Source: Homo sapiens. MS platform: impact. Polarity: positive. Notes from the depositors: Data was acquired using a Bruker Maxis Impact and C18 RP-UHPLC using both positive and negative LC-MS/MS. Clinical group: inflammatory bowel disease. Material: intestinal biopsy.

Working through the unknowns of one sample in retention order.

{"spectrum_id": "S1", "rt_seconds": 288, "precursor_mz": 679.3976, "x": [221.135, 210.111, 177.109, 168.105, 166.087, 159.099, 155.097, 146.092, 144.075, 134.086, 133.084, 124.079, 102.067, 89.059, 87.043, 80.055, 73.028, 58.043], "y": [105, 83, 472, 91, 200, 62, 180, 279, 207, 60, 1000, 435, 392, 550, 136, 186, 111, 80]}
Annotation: Small ions: 89.059 C4H9O2+, 87.043 C4H7O2+, 73.028 C3H5O2+. Often a marker: 89.059 (polyethylene glycol unit); isomers are possible. Formula: undetermined. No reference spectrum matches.

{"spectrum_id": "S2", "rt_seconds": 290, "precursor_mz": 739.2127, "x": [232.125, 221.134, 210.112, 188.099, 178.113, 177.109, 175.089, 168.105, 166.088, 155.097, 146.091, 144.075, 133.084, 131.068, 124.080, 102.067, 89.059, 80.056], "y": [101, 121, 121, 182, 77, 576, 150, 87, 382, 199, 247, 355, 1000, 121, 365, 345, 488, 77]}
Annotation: Small ions: 89.059 C4H9O2+. Often a marker: 89.059 (polyethylene glycol unit); isomers are possible. Formula: undetermined. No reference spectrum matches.

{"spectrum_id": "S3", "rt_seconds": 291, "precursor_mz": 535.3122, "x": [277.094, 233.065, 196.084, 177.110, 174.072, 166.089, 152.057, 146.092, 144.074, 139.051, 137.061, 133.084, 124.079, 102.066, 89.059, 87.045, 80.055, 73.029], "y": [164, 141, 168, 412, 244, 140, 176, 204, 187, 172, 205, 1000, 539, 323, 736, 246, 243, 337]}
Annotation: Small ions: 89.059 C4H9O2+, 87.045 C4H7O2+, 73.029 C3H5O2+. Often a marker: 89.059 (polyethylene glycol unit); isomers are possible. Formula: undetermined. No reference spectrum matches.

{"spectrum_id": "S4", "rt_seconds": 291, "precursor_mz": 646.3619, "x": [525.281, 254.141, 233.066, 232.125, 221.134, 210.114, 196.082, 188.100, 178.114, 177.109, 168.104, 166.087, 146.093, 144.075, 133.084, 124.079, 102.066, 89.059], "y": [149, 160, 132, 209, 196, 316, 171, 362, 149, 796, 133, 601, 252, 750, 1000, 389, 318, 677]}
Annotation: Small ions: 89.059 C4H9O2+. Often a marker: 89.059 (polyethylene glycol unit); isomers are possible. Formula: undetermined. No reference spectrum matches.

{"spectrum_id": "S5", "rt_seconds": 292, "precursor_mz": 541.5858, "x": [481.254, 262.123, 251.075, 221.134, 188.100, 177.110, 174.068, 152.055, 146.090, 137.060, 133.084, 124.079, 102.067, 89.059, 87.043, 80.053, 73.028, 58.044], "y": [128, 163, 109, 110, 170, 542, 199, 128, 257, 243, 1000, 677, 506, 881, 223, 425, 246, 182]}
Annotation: Small ions: 146.090 C5H12N3O2+, 89.059 C4H9O2+, 87.043 C4H7O2+, 73.028 C3H5O2+. Often a marker: 89.059 (polyethylene glycol unit); isomers are possible. Formula: undetermined. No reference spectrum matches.

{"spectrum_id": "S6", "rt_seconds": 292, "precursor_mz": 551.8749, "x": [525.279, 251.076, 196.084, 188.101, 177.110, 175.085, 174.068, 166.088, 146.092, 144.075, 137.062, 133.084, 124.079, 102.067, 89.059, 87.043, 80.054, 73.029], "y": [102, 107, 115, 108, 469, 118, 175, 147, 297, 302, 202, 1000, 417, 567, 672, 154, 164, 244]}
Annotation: Small ions: 144.075 C5H10N3O2+, 89.059 C4H9O2+, 87.043 C4H7O2+, 73.029 C3H5O2+. Often a marker: 89.059 (polyethylene glycol unit); isomers are possible. Formula: undetermined. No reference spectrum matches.

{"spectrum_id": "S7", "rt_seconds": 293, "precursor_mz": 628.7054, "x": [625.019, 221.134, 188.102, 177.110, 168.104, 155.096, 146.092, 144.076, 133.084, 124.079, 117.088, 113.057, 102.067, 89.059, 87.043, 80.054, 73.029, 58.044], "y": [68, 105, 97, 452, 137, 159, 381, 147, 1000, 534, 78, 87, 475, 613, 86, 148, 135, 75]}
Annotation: Small ions: 89.059 C4H9O2+, 87.043 C4H7O2+, 73.029 C3H5O2+. Often a marker: 89.059 (polyethylene glycol unit); isomers are possible. Formula: undetermined. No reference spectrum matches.

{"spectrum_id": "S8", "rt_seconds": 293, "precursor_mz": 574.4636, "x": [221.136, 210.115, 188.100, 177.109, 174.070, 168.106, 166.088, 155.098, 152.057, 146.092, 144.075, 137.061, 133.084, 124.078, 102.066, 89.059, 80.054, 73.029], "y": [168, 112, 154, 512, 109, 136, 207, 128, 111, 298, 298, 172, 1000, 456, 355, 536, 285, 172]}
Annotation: Small ions: 144.075 C5H10N3O2+, 89.059 C4H9O2+, 73.029 C3H5O2+. Often a marker: 89.059 (polyethylene glycol unit); isomers are possible. Formula: undetermined. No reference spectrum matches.

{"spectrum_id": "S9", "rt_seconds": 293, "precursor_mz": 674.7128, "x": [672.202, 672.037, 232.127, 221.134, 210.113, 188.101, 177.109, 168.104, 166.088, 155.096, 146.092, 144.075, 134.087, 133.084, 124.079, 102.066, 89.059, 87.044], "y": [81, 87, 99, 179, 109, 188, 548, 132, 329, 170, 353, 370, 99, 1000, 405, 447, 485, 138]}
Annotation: Small ions: 144.075 C5H10N3O2+, 89.059 C4H9O2+, 87.044 C4H7O2+. Often a marker: 89.059 (polyethylene glycol unit); isomers are possible. Formula: undetermined. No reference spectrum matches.

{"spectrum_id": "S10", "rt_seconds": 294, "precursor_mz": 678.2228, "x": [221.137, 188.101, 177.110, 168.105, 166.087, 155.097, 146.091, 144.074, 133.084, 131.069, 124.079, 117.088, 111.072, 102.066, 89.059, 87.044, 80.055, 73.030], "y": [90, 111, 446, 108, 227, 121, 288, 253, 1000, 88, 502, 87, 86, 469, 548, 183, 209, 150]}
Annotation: Small ions: 89.059 C4H9O2+, 87.044 C4H7O2+, 73.030 C3H5O2+. Often a marker: 89.059 (polyethylene glycol unit); isomers are possible. Formula: undetermined. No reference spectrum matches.

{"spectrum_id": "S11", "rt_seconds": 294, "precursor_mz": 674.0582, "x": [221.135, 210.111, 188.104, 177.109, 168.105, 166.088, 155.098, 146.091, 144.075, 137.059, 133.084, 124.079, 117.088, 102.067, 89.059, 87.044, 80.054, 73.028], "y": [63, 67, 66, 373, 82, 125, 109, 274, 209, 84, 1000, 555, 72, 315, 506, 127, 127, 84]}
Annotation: Small ions: 89.059 C4H9O2+, 87.044 C4H7O2+, 73.028 C3H5O2+. Often a marker: 89.059 (polyethylene glycol unit); isomers are possible. Formula: undetermined. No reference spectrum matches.

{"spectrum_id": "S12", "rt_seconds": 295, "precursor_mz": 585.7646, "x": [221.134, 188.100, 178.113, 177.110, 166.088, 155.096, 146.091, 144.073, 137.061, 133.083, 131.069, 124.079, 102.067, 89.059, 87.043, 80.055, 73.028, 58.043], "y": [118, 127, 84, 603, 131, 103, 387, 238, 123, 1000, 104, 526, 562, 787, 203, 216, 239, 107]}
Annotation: Small ions: 89.059 C4H9O2+, 87.043 C4H7O2+, 73.028 C3H5O2+. Often a marker: 89.059 (polyethylene glycol unit); isomers are possible. Formula: undetermined. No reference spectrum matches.

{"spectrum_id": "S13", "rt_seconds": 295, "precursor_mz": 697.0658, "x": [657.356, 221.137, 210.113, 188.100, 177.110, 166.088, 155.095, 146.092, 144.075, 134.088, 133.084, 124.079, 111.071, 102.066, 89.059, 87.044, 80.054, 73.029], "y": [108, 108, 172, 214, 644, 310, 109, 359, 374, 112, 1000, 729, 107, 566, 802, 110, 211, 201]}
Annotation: Small ions: 144.075 C5H10N3O2+, 89.059 C4H9O2+, 87.044 C4H7O2+, 73.029 C3H5O2+. Often a marker: 89.059 (polyethylene glycol unit); isomers are possible. Formula: undetermined. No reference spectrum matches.

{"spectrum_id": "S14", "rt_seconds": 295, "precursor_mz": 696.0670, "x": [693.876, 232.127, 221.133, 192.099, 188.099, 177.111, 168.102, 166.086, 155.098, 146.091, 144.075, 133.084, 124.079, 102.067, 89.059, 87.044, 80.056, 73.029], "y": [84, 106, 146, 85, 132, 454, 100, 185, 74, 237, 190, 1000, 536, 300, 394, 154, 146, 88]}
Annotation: Small ions: 89.059 C4H9O2+, 87.044 C4H7O2+, 73.029 C3H5O2+. Often a marker: 89.059 (polyethylene glycol unit); isomers are possible. Formula: undetermined. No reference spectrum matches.

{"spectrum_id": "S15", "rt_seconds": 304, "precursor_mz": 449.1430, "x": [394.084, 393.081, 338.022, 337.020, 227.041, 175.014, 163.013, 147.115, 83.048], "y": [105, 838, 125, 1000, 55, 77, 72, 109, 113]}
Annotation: Best ion formula, uncertain: C19H31O8P2+. A better scan would help confirm this.
Peaks: 83.048 C5H7O+ | 147.115 C11H15+ | 175.014 C6H8O4P+ | 337.020 C11H15O8P2+
Possible structures for C19H30O8P2 [M+H]+ (probability): CC(C)(C)c1ccc(OP2(=O)OCC3(COP(=O)(O)OC3)CO2)c(C(C)(C)C)c1 0.32 | something else 0.68

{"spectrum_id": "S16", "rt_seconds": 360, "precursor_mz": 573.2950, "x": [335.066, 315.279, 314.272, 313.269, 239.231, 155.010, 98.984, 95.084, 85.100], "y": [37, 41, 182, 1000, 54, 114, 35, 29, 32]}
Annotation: The ion is C25H50O12P+. Some main peaks are unassigned, so the spectrum may be mixed.

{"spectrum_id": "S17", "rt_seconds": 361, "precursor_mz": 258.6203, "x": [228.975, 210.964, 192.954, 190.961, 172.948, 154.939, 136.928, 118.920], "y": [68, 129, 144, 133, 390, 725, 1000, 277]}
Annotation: Reads as inorganic or metal-containing ion.

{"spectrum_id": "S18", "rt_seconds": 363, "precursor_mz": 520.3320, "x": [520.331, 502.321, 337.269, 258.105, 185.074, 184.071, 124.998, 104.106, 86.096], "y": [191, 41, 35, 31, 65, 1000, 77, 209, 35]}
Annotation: Tentatively the lipid LPC 18:2 (C26H50NO7P, [M+H]+).
Peaks: 104.106 C5H14NO+ | 124.998 C2H6O4P+

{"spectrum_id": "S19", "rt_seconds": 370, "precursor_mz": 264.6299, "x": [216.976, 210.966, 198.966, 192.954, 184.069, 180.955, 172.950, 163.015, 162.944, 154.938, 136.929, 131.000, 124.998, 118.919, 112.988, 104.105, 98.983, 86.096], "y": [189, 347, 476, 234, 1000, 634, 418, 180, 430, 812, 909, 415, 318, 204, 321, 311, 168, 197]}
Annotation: Formula: undetermined. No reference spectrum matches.

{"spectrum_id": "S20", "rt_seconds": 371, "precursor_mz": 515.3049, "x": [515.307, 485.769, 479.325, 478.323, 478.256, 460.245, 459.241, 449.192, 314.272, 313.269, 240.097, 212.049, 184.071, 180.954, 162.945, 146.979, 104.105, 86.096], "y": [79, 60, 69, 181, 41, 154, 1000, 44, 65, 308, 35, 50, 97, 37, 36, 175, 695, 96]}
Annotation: Mass differences fit C4H8 to 459.241. Small ions: 104.105 C5H14NO+, 86.096 C5H12N+. Often a marker: 104.105 (choline); isomers are possible. Formula: undetermined. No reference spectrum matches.

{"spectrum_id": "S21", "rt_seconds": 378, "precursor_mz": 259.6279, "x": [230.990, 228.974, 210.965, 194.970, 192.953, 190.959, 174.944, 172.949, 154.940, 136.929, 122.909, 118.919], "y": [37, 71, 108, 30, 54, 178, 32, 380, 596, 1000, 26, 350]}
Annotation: Reads as inorganic or metal-containing ion.

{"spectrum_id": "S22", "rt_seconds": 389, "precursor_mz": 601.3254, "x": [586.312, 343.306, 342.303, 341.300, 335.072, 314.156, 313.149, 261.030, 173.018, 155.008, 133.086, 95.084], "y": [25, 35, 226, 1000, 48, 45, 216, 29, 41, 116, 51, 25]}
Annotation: Probably LPI 18:0, C27H53O12P, as [M+H]+.
Peaks: 133.086 C6H13O3+ | 155.008 C3H8O5P+ | 313.149 C12H25O9+ | 335.072 C9H20O11P+

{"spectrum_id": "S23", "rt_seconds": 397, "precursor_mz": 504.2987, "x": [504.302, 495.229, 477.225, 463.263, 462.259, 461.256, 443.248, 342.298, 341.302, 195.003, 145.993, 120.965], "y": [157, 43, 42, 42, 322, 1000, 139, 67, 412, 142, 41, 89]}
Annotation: Probably LPE 18:0, C23H48NO7P, as [M+Na]+. A better scan would help confirm this.
Peaks: 341.302 C21H41O3+ | 342.298 C20H40NO3+ | 443.248 C21H41NaO6P+ (C2H7NO lost) | 504.302 C23H48NNaO7P+ precursor

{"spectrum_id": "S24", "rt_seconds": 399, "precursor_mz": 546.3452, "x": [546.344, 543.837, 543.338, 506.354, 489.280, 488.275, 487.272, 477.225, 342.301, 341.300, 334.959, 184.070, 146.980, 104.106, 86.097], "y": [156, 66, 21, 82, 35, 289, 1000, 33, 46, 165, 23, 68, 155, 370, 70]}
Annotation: The ion is C26H54NNaO7P+. A better scan would help confirm this.

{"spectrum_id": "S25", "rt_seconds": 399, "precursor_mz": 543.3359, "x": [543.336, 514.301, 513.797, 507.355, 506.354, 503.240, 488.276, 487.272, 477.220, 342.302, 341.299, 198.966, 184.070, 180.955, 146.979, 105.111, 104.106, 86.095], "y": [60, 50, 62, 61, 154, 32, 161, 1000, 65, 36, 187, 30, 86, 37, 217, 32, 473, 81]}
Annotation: Mass differences fit C4H8 to 487.272. Small ions: 104.106 C5H14NO+, 86.095 C5H12N+. Often a marker: 104.106 (choline); isomers are possible. Formula: undetermined. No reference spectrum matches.
